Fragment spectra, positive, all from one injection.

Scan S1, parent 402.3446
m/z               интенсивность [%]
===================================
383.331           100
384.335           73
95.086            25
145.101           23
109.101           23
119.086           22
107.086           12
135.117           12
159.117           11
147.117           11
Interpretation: Composition C27H45O2+; not identified further. The selected precursor is its M+1 isotope peak. tR 361 s.

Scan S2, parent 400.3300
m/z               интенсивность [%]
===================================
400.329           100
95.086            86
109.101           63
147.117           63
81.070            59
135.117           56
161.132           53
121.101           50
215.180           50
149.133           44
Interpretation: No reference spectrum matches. No formula scored well. Low-mass fragments fit 161.132 C12H17+, 149.133 C11H17+, 147.117 C11H15+, 135.117 C10H15+, 121.101 C9H13+, 109.101 C8H13+, 95.086 C7H11+, 81.070 C6H9+. tR 401 s.

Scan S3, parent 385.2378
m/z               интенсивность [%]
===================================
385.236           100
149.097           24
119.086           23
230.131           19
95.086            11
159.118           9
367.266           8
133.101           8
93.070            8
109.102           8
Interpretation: Ion formula probably C24H33O4+. tR 325 s.
Assigned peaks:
- 385.236 = C24H33O4+ (precursor)
- 230.131 = C15H18O2+•
- 149.097 = C10H13O+
- 133.101 = C10H13+
- 119.086 = C9H11+
- 109.102 = C8H13+
- 95.086 = C7H11+
- 93.070 = C7H9+

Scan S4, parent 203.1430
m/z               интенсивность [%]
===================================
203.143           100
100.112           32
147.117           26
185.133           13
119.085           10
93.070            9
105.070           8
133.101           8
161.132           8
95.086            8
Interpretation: Composition C14H19O+; not identified further. tR 300 s.
Candidates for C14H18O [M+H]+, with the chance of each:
- 4-propan-2-ylidenetricyclo[5.3.1.01,5]undec-8-en-11-one, CC(C)=C1CCC23CC=CC(CC12)C3=O, p=0.10
- 9-methyl-6-prop-1-en-2-ylspiro[4.5]deca-2,8-dien-10-one, C=C(C)C1CC=C(C)C(=O)C12CC=CC2, p=0.05
- none of these, p=0.85
Assigned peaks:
- 203.143 = C14H19O+ (precursor)
- 185.133 = C14H17+
- 161.132 = C12H17+
- 147.117 = C11H15+
- 133.101 = C10H13+
- 119.085 = C9H11+
- 105.070 = C8H9+
- 95.086 = C7H11+
- 93.070 = C7H9+

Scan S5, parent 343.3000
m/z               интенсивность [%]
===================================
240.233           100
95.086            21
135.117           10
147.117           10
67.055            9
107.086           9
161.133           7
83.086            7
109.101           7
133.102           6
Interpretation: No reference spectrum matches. No formula scored well. Low-mass fragments fit 161.133 C12H17+, 147.117 C11H15+, 135.117 C10H15+, 133.102 C10H13+, 109.101 C8H13+, 107.086 C8H11+, 95.086 C7H11+, 83.086 C6H11+, 67.055 C5H7+. tR 296 s.

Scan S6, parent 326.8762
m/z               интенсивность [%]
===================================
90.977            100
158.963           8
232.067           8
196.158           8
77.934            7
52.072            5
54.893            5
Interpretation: Reads as inorganic or metal-containing ion. tR 636 s.

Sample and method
Species: Rattus norvegicus
Instrument: Q Exactive
Preparation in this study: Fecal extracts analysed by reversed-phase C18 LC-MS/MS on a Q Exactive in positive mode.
Setting: chronic disruption of rhythms
Material: feces
Treatment: prebiotic diet
Dataset: ONR Primary - Rat - fecal
Repository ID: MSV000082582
